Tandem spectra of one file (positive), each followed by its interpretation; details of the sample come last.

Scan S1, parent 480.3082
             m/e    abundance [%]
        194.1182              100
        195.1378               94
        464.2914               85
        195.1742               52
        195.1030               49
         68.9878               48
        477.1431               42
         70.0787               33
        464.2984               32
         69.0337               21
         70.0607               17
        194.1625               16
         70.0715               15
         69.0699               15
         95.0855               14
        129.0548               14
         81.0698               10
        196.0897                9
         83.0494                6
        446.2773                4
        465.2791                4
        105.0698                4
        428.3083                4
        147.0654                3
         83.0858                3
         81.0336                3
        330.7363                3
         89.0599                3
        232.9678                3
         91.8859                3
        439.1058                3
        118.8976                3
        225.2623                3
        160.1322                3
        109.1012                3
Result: Fragments with one fitting formula: 129.0548 C6H9O3+, 95.0855 C7H11+, 83.0494 C5H7O+, 81.0698 C6H9+, 69.0699 C5H9+, 69.0337 C4H5O+. Formula: undetermined. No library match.

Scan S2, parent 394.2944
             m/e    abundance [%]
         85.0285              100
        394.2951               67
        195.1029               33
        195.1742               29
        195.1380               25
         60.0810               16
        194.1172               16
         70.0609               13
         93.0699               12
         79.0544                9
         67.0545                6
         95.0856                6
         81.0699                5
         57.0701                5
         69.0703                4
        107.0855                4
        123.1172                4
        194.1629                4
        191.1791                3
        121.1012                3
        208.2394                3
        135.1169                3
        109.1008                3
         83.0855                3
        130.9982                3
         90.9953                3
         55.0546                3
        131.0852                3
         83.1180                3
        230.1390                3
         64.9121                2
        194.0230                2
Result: Tentative composition C23H40NO4+.
Peak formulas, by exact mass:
  57.0701 = C4H9+
  60.0810 = C3H10N+
  67.0545 = C5H7+
  69.0703 = C5H9+
  79.0544 = C6H7+
  81.0699 = C6H9+
  85.0285 = C4H5O2+
  93.0699 = C7H9+
  95.0856 = C7H11+
  194.1172 = C11H16NO2+
  195.1380 = C12H19O2+
  195.1742 = C13H23O+
  394.2951 = C23H40NO4+ precursor

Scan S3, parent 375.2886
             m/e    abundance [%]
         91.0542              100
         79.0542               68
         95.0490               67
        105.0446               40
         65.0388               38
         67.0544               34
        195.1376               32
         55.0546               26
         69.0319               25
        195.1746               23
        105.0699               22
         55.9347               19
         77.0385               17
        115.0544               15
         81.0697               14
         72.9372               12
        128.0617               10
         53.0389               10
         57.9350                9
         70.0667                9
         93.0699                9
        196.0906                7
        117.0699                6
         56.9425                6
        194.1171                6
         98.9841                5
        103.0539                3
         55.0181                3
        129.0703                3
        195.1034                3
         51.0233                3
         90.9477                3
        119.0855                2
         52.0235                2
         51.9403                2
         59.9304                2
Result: Tentative composition C24H39O3+.
Peak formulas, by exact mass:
  53.0389 = C4H5+
  55.0546 = C4H7+
  65.0388 = C5H5+
  67.0544 = C5H7+
  77.0385 = C6H5+
  79.0542 = C6H7+
  81.0697 = C6H9+
  91.0542 = C7H7+
  93.0699 = C7H9+
  95.0490 = C6H7O+
  105.0699 = C8H9+
  115.0544 = C9H7+
  117.0699 = C9H9+
  195.1376 = C12H19O2+
  195.1746 = C13H23O+

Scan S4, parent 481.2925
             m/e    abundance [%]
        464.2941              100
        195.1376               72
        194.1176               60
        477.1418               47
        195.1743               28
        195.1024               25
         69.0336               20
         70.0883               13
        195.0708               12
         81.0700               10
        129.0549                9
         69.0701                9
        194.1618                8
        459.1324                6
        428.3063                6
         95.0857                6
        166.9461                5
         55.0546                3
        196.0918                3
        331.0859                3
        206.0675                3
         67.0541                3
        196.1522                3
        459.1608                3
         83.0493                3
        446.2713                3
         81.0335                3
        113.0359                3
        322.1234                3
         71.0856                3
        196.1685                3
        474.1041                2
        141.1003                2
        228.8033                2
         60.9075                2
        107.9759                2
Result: Fragments with one fitting formula: 129.0549 C6H9O3+, 95.0857 C7H11+, 81.0700 C6H9+, 69.0701 C5H9+, 69.0336 C4H5O+. Formula: undetermined. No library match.

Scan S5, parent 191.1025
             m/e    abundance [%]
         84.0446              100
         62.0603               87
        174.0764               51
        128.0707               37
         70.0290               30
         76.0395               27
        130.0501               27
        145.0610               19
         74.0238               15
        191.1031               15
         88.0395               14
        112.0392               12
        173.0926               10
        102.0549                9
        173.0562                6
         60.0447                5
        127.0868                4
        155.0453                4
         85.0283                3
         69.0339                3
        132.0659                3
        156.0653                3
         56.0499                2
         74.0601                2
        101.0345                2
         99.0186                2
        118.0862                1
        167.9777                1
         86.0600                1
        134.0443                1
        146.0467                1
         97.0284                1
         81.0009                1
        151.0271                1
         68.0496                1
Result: Tentatively n5-(2-hydroxyethyl)-l-glutamine, NC(CCC(=O)NCCO)C(=O)O (C7H14N2O4, [M+H]+). Likely class: Carboxylic acids and derivatives.
Structure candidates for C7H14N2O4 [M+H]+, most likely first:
  60% n5-(2-hydroxyethyl)-l-glutamine, NC(CCC(=O)NCCO)C(=O)O
  12% 2-amino-5-(2-aminoethoxy)-5-oxopentanoic acid, NCCOC(=O)CCC(N)C(=O)O
  28% none of these
Peak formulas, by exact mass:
  60.0447 = C2H6NO+
  62.0603 = C2H8NO+
  70.0290 = C3H4NO+
  74.0238 = C2H4NO2+
  76.0395 = C2H6NO2+
  84.0446 = C4H6NO+
  88.0395 = C3H6NO2+
  102.0549 = C4H8NO2+ (C3H7NO2 lost)
  112.0392 = C5H6NO2+ (C2H9NO2 lost)
  128.0707 = C6H10NO2+ (CH5NO2 lost)
  130.0501 = C5H8NO3+ (C2H7NO lost)
  145.0610 = C5H9N2O3+ (C2H6O lost)
  173.0926 = C7H13N2O3+ (H2O lost)
  174.0764 = C7H12NO4+ (NH3 lost)
  191.1031 = C7H15N2O4+ precursor

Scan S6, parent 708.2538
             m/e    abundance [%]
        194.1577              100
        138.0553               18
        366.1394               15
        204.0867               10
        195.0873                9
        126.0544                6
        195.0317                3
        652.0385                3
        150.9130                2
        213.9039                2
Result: Tentative composition C26H46NO21+. Much of the strong signal is not assigned to this ion.

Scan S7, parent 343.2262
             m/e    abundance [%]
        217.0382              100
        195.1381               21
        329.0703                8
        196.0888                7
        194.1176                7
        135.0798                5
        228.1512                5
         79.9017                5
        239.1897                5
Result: Tentative composition C22H31O3+. Much of the strong signal is not assigned to this ion.

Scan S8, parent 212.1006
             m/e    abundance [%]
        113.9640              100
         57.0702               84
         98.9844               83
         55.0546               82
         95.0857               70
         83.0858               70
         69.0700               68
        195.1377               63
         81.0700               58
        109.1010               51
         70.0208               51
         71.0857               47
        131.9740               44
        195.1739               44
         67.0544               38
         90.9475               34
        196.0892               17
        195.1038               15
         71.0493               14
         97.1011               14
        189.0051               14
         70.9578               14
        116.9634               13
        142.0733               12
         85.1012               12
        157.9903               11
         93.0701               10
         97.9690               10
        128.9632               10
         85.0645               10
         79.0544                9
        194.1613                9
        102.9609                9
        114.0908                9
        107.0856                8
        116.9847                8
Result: Fragments with one fitting formula: 71.0493 C4H7O+, 57.0702 C4H9+, 55.0546 C4H7+. Formula: undetermined. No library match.
